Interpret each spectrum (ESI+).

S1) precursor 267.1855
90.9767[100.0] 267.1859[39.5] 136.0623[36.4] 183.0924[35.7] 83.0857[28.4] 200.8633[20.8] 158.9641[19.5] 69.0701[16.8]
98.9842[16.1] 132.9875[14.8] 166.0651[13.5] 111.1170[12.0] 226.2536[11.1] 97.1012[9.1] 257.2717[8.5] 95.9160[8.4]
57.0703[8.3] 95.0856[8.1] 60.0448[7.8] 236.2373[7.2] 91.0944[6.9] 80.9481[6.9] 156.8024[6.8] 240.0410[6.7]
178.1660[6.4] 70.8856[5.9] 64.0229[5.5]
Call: Small ions: 97.1012 C7H13+, 95.0856 C7H11+, 83.0857 C6H11+, 69.0701 C5H9+, 60.0448 C2H6NO+, 57.0703 C4H9+. It comes off at 7.3 min.

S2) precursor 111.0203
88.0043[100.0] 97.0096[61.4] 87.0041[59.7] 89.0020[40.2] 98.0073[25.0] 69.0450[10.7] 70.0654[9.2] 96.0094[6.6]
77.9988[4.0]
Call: Unknown. It comes off at 6.7 min.

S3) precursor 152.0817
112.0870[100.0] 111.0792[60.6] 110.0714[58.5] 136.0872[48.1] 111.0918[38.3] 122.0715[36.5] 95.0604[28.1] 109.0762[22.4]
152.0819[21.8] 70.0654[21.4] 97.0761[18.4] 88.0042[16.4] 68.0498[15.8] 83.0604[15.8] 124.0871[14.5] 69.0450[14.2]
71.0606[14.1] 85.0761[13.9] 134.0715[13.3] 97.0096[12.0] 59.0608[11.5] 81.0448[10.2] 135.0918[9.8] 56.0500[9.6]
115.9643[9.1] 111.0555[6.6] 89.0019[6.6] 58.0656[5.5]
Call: C7H10N3O+; most likely C7H9N3O as [M+H]+. No structure assigned. (p = 0.80). It comes off at 7.8 min.
Fragment ions: m/z 56.0500 C3H6N+; m/z 58.0656 C3H8N+; m/z 59.0608 C2H7N2+; m/z 68.0498 C4H6N+; m/z 69.0450 C3H5N2+; m/z 70.0654 C4H8N+; m/z 71.0606 C3H7N2+; m/z 81.0448 C4H5N2+; m/z 83.0604 C4H7N2+; m/z 85.0761 C4H9N2+; m/z 95.0604 C5H7N2+; m/z 97.0761 C5H9N2+; m/z 109.0762 C6H9N2+; m/z 110.0714 C5H8N3+; m/z 111.0555 C5H7N2O+; m/z 122.0715 C6H8N3+; m/z 124.0871 C6H10N3+; m/z 134.0715 C7H8N3+; m/z 152.0819 C7H10N3O+ precursor

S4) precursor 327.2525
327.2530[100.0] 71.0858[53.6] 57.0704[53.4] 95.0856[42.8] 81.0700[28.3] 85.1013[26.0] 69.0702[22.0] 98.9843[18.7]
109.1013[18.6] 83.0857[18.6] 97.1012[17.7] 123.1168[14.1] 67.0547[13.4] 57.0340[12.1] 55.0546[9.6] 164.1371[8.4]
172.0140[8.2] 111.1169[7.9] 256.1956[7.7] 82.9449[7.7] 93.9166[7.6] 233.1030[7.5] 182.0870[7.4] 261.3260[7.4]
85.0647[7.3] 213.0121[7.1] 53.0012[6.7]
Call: Ion formula probably C19H35O4+. It comes off at 5.1 min.
Fragment ions: m/z 55.0546 C4H7+; m/z 57.0340 C3H5O+; m/z 57.0704 C4H9+; m/z 67.0547 C5H7+; m/z 69.0702 C5H9+; m/z 71.0858 C5H11+; m/z 81.0700 C6H9+; m/z 83.0857 C6H11+; m/z 85.0647 C5H9O+; m/z 85.1013 C6H13+; m/z 95.0856 C7H11+; m/z 97.1012 C7H13+; m/z 109.1013 C8H13+; m/z 111.1169 C8H15+; m/z 123.1168 C9H15+; m/z 327.2530 C19H35O4+ precursor

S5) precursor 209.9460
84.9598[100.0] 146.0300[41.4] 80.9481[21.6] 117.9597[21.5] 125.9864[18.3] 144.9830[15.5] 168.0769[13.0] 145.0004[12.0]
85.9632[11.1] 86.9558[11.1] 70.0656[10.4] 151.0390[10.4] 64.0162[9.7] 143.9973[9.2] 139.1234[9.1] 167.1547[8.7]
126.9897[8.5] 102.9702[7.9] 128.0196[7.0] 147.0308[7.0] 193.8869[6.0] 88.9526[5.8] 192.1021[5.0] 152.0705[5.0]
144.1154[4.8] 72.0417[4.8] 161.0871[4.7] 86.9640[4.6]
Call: Reads as inorganic or metal-containing ion. This scan alone may not settle the call. (p = 0.78). It comes off at 8.5 min.

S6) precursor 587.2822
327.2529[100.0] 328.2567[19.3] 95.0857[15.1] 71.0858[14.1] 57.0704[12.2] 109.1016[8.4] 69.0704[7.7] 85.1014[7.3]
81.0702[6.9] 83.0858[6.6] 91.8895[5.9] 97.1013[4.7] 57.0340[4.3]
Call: Probably PI 16:0, C25H47O13P, as [M+H]+. (p = 0.83). It comes off at 5.1 min.
Fragment ions: m/z 57.0340 C3H5O+; m/z 57.0704 C4H9+; m/z 69.0704 C5H9+; m/z 71.0858 C5H11+; m/z 81.0702 C6H9+; m/z 83.0858 C6H11+; m/z 85.1014 C6H13+; m/z 95.0857 C7H11+; m/z 97.1013 C7H13+; m/z 109.1016 C8H13+; m/z 327.2529 C19H35O4+

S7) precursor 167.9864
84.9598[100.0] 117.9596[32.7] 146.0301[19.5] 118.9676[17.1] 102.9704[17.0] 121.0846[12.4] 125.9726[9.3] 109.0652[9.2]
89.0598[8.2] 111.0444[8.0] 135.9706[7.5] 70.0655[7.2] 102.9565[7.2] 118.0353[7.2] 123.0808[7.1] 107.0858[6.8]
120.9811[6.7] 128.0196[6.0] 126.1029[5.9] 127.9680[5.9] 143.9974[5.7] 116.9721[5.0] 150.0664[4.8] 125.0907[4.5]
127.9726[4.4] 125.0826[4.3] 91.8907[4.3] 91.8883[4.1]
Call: Reads as inorganic or metal-containing ion. (p = 0.80). It comes off at 8.3 min.

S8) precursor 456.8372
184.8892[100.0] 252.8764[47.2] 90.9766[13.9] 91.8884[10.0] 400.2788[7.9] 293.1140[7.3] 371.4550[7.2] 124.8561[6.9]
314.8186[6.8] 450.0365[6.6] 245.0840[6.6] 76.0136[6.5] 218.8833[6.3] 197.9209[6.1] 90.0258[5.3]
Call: Reads as inorganic or metal-containing ion. (p = 0.80). It comes off at 6.7 min.

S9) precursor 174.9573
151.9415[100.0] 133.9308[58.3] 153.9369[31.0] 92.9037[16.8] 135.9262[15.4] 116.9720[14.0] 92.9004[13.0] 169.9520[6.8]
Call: Reads as inorganic or metal-containing ion. (p = 0.80). It comes off at 8.4 min.

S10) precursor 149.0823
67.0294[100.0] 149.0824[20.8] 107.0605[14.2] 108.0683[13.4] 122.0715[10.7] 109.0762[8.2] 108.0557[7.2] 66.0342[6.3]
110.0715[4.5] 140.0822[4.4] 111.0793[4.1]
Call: C7H9N4+; most likely C7H8N4 as [M+H]+. No structure assigned. (p = 0.80). It comes off at 7.3 min.
Candidates for C7H8N4 [M+H]+, with the chance of each: (2,6-dimethylpyrimidin-4-yl)cyanamide, Cc1cc(NC#N)nc(C)n1 40%; (4,6-Dimethylpyrimidin-2-yl)cyanamide, Cc1cc(C)nc(NC#N)n1 14%; 5,7-dimethyl-[1,2,4]triazolo[1,5-a]pyrimidine, Cc1cc(C)n2ncnc2n1 10%; none of these 36%
Fragment ions: m/z 66.0342 C4H4N+; m/z 67.0294 C3H3N2+; m/z 107.0605 C6H7N2+; m/z 108.0557 C5H6N3+; m/z 108.0683 C6H8N2+•; m/z 109.0762 C6H9N2+; m/z 110.0715 C5H8N3+; m/z 122.0715 C6H8N3+; m/z 149.0824 C7H9N4+ precursor

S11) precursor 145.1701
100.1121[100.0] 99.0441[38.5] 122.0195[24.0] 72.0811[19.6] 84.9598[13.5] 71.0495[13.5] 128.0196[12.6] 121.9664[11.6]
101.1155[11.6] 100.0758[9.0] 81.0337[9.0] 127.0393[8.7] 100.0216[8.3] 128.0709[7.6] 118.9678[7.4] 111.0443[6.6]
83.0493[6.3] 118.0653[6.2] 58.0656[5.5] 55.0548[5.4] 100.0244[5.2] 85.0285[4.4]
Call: C8H21N2+; most likely C8H20N2 as [M+H]+. No structure assigned. Much of the strong signal is not assigned to this ion. It comes off at 9.5 min.

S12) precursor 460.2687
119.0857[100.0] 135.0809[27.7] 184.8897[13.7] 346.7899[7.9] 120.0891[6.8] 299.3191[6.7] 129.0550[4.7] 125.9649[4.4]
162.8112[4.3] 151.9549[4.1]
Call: Ion formula probably C26H38NO6+. This scan alone may not settle the call. (p = 0.65). It comes off at 7.1 min.
Fragment ions: m/z 119.0857 C9H11+; m/z 129.0550 C6H9O3+; m/z 135.0809 C9H11O+

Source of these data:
Organism: Bacteroides salanitronis
Mass spectrometer: Q Exactive
Preparation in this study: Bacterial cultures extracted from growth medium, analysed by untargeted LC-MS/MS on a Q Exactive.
Sample metadata: material: bacterial culture; treatment: no bile acids (control); time: 72 h; strain: G000190575 | Phocaeicola salanitronis DSM 18170
Title: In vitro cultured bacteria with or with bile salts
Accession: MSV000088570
